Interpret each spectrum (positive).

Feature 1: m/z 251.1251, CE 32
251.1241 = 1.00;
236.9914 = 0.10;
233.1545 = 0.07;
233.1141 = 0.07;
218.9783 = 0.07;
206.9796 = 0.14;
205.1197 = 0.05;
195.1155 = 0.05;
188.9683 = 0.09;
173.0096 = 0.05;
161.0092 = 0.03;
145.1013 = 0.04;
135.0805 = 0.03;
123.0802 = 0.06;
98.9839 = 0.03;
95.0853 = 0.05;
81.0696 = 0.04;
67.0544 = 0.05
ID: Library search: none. No formula scored well. Losses from the precursor: H2O to 233.1141, CH2O2 to 205.1197. By mass alone: 123.0802 C8H11O+, 95.0853 C7H11+, 81.0696 C6H9+, 67.0544 C5H7+. Retention time: 10.2 min.

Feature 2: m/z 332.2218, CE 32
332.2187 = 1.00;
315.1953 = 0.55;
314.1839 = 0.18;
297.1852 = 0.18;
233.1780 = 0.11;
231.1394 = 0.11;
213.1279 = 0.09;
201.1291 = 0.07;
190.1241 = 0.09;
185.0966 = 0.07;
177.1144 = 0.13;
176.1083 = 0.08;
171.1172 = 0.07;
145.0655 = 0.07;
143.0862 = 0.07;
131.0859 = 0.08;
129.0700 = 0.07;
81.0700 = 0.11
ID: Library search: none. No formula scored well. Losses from the precursor: NH3 to 315.1953, H2O + NH3 to 297.1852. By mass alone: 171.1172 C13H15+, 143.0862 C11H11+, 131.0859 C10H11+, 129.0700 C10H9+, 81.0700 C6H9+. The spectrum may be mixed. Retention time: 10.3 min.

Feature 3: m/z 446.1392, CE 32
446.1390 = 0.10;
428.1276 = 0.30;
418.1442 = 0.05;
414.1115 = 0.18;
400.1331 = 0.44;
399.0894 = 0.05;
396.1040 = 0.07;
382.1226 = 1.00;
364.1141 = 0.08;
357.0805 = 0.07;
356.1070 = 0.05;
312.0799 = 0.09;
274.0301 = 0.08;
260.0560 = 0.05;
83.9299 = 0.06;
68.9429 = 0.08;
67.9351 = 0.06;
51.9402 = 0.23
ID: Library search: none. Ranked ion formulas (unconfirmed): C21H24N3O6S+ (score 0.14, explains 71%). Losses from the precursor: CH2O2 to 400.1331, CH2O2 + H2O to 382.1226. Retention time: 10.4 min.

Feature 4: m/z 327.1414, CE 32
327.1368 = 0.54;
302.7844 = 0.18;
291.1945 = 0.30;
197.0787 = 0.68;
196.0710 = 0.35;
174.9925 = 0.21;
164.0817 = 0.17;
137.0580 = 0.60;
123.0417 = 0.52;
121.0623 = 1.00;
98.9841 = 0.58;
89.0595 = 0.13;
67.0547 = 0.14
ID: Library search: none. Ranked ion formulas (unconfirmed): C14H24NaO7+ (score 0.80, explains 75%). The first would be C14H24O7 as [M+Na]+. If C14H24NaO7+: main product ions: 197.0787 C8H14NaO4+, 137.0580 C6H10NaO2+, 123.0417 C5H8NaO2+, 121.0623 C6H10NaO+, 89.0595 C4H9O2+, 67.0547 C5H7+. Retention time: 10.2 min.

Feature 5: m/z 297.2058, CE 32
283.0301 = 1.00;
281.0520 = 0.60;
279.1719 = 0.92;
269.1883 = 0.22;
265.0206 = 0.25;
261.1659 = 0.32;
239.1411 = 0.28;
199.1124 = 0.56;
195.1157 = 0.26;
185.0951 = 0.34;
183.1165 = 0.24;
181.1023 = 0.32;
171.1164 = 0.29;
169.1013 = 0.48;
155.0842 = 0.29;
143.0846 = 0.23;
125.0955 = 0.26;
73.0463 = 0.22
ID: Composition C17H29O4+; not identified further. A better scan would help confirm this. The spectrum may be mixed. Retention time: 10.1 min.

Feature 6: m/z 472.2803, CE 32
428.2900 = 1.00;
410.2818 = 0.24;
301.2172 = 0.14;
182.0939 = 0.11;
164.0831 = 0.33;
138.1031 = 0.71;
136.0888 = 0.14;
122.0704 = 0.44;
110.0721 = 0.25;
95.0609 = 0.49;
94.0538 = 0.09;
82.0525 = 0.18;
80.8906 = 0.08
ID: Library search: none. Ranked ion formulas (unconfirmed): C26H38N3O5+ (score 0.33, explains 74%). Losses from the precursor: CO2 to 428.2900. By mass alone: 138.1031 C7H12N3+, 95.0609 C5H7N2+. Retention time: 10.2 min.

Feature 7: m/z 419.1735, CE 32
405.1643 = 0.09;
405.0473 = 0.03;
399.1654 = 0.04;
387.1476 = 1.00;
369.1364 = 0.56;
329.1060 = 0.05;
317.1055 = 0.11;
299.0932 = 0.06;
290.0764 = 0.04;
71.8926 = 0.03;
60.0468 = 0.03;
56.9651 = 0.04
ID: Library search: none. Ranked ion formulas (unconfirmed): C21H28N2O5P+ (score 0.40, explains 58%). Losses from the precursor: CH4O to 387.1476. Retention time: 10.2 min.

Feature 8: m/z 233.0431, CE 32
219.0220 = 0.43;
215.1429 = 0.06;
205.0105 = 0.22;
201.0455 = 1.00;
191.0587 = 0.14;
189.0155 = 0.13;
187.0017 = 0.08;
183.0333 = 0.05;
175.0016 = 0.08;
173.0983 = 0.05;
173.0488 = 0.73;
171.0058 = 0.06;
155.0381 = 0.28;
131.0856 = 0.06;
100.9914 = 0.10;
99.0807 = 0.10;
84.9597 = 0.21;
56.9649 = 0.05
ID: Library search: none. No formula scored well. The spectrum may be mixed. Retention time: 10.3 min.

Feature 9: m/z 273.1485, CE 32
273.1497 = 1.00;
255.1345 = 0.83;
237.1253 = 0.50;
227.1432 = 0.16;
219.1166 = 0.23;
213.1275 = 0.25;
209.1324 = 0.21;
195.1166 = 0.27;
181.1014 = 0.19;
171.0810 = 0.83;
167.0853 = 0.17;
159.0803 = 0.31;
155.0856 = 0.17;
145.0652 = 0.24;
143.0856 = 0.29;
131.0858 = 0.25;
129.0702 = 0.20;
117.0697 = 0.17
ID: Composition C17H21O3+; not identified further. Retention time: 10.4 min.
Peaks: 117.0697 C9H9+; 129.0702 C10H9+; 131.0858 C10H11+; 143.0856 C11H11+; 145.0652 C10H9O+; 155.0856 C12H11+; 159.0803 C11H11O+; 167.0853 C13H11+; 171.0810 C12H11O+; 181.1014 C14H13+; 195.1166 C15H15+; 209.1324 C16H17+; 213.1275 C15H17O+; 219.1166 C17H15+; 227.1432 C16H19O+; 273.1497 C17H21O3+ (precursor)

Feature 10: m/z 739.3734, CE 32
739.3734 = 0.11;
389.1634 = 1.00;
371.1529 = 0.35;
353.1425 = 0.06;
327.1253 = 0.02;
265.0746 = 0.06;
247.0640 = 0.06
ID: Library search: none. No formula scored well. Retention time: 10.4 min.

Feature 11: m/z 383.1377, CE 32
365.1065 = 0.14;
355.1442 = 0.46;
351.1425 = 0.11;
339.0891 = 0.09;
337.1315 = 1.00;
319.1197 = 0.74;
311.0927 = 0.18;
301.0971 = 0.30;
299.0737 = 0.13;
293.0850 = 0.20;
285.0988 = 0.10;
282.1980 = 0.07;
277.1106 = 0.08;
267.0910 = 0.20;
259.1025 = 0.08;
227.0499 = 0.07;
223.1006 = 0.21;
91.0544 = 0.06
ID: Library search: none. No formula scored well. Losses from the precursor: CO to 355.1442, CH2O2 to 337.1315. By mass alone: 91.0544 C7H7+. Retention time: 10.1 min.

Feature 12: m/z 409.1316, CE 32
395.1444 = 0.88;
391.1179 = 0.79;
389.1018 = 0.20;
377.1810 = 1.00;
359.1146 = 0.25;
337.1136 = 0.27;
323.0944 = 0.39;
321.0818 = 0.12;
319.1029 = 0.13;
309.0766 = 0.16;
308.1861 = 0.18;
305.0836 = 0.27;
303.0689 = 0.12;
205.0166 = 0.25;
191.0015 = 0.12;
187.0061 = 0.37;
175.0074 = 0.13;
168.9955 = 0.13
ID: Reads as calcium adduct ion (CaC14H29N2O7S+). The spectrum may be mixed. Retention time: 10.4 min.

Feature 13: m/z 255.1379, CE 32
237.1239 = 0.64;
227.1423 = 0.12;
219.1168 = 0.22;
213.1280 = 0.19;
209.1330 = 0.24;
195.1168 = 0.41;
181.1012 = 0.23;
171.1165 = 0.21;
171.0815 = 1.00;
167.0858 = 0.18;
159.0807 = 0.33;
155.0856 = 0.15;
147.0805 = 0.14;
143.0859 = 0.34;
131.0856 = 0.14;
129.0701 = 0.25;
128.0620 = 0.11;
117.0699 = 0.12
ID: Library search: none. No formula scored well. Losses from the precursor: 2 H2O to 219.1168, C2H2O to 213.1280, CH2O2 to 209.1330, C2H4O2 to 195.1168. By mass alone: 171.1165 C13H15+, 155.0856 C12H11+, 143.0859 C11H11+, 131.0856 C10H11+, 129.0701 C10H9+, 117.0699 C9H9+. Retention time: 10.4 min.

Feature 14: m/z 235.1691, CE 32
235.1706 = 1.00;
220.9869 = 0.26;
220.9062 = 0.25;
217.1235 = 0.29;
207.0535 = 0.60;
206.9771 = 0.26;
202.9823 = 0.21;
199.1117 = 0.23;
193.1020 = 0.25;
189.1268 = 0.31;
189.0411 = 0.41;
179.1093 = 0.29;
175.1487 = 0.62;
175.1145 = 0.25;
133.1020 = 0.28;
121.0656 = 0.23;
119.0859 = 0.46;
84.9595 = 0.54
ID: Composition C15H23O2+; not identified further. The spectrum may be mixed. Retention time: 10.3 min.

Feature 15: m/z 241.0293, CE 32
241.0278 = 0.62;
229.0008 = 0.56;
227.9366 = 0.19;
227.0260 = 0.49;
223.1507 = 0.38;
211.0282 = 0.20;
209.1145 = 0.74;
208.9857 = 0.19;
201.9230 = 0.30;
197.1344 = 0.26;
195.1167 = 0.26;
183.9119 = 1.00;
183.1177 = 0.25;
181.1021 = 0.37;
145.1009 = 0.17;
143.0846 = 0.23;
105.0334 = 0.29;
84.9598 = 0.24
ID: Composition C12H10NaO2S+; not identified further. Another ion of the same compound would help confirm this. Some main peaks are unassigned, so the spectrum may be mixed. Retention time: 10.1 min.

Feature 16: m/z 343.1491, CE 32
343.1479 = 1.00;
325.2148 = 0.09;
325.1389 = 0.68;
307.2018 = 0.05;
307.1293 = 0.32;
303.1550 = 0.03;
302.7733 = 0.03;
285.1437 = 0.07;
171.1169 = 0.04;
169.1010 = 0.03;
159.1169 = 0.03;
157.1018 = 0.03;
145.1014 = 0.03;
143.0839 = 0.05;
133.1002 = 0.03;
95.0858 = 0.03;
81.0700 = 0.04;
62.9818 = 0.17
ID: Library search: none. No formula scored well. Losses from the precursor: H2O to 325.1389, 2 H2O to 307.1293. By mass alone: 171.1169 C13H15+, 81.0700 C6H9+. Retention time: 10.1 min.

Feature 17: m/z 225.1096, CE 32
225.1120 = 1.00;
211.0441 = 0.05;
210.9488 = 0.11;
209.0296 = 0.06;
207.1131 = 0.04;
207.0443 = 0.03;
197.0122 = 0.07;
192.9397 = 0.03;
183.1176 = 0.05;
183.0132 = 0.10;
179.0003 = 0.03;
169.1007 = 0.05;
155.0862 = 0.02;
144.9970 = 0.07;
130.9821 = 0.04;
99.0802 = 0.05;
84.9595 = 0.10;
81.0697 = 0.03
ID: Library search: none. No formula scored well. By mass alone: 99.0802 C6H11O+, 81.0697 C6H9+. Retention time: 10.3 min.

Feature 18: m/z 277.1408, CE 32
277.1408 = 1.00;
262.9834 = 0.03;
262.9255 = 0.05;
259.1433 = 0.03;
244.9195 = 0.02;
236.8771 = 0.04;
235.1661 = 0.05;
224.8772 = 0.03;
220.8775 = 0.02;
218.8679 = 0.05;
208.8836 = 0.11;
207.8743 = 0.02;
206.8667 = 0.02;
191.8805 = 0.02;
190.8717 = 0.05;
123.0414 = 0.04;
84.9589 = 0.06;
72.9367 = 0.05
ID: Reads as inorganic or metal-containing ion. Retention time: 10.3 min.

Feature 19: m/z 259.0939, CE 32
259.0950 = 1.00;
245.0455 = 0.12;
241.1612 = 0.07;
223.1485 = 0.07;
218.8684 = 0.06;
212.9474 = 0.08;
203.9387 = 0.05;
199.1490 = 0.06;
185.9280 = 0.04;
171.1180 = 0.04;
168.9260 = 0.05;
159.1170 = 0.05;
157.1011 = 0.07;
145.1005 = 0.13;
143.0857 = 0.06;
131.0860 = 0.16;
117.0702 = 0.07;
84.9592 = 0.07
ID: Composition C13H16NaO4+; not identified further. Another ion of the same compound would help confirm this. Retention time: 10.3 min.

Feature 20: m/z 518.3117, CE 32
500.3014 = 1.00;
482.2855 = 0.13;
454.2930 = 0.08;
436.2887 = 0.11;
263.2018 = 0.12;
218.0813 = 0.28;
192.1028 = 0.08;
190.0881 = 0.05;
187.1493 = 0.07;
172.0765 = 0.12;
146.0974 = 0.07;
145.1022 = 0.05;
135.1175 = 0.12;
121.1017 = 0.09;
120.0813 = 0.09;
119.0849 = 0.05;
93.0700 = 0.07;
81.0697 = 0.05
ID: C29H44NO7+; most likely C29H43NO7 as [M+H]+. No structure assigned. Retention time: 10.2 min.
Peaks: 81.0697 C6H9+; 93.0700 C7H9+; 119.0849 C9H11+; 120.0813 C8H10N+; 121.1017 C9H13+; 135.1175 C10H15+; 145.1022 C11H13+; 146.0974 C10H12N+; 172.0765 C11H10NO+; 187.1493 C14H19+; 192.1028 C11H14NO2+; 218.0813 C12H12NO3+; 500.3014 C29H42NO6+

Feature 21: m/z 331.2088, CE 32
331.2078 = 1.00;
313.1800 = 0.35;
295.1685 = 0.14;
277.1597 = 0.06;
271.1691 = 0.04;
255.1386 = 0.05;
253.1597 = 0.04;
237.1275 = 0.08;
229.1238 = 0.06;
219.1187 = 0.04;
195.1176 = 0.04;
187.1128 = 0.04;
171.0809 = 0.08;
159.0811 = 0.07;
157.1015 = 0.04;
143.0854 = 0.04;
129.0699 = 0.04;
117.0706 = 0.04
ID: Reads as calcium adduct ion (CaC15H35N2OS+). The spectrum may be mixed. Retention time: 10.3 min.

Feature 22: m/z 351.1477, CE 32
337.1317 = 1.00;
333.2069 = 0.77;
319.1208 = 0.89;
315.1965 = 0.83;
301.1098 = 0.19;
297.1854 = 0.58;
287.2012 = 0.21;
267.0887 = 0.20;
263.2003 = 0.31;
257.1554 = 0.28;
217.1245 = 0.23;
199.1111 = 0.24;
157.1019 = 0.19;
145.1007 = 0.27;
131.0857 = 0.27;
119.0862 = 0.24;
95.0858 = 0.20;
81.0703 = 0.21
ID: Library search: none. No formula scored well. Losses from the precursor: CH4O to 319.1208. By mass alone: 157.1019 C12H13+, 131.0857 C10H11+, 119.0862 C9H11+, 95.0858 C7H11+, 81.0703 C6H9+. The spectrum may be mixed. Retention time: 10.1 min.

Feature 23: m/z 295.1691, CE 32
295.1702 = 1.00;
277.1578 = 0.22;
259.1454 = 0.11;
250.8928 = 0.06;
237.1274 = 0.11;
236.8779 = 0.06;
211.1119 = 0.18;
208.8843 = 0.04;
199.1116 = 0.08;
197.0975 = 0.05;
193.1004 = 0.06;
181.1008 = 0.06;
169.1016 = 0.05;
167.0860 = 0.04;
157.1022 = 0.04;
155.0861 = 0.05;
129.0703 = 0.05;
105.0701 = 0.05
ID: Composition C20H23O2+; not identified further. Retention time: 10.2 min.
Peaks: 105.0701 C8H9+; 129.0703 C10H9+; 155.0861 C12H11+; 157.1022 C12H13+; 167.0860 C13H11+; 169.1016 C13H13+; 181.1008 C14H13+; 193.1004 C15H13+; 199.1116 C14H15O+; 211.1119 C15H15O+; 237.1274 C17H17O+; 295.1702 C20H23O2+ (precursor)

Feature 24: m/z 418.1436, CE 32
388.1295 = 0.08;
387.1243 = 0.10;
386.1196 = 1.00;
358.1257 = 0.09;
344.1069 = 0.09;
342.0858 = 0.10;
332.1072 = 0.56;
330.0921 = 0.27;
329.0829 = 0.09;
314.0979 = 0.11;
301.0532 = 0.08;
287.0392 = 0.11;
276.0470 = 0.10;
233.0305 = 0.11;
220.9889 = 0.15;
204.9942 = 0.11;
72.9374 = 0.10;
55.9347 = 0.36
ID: Reads as iron adduct ion (FeC18H33NO4Cl+). Retention time: 10.4 min.

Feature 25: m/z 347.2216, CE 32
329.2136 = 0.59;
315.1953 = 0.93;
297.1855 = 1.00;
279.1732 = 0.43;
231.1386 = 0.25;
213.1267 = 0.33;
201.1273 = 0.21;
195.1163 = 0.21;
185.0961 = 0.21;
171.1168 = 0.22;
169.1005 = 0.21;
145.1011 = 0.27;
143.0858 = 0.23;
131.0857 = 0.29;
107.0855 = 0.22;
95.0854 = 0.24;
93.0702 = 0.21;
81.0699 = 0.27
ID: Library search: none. No formula scored well. Losses from the precursor: CH4O to 315.1953. By mass alone: 171.1168 C13H15+, 145.1011 C11H13+, 143.0858 C11H11+, 131.0857 C10H11+, 107.0855 C8H11+, 95.0854 C7H11+, 93.0702 C7H9+, 81.0699 C6H9+. Retention time: 10.4 min.

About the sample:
Instrument: Thermo Q Exactive HF-X Orbitrap
This injection: run type: pooled QC; material: Seminal plasma; chromatography: Reversed phase; Acquity UPLC HSS T3 C18 (100 x 2.1mm, 1.8um)
Data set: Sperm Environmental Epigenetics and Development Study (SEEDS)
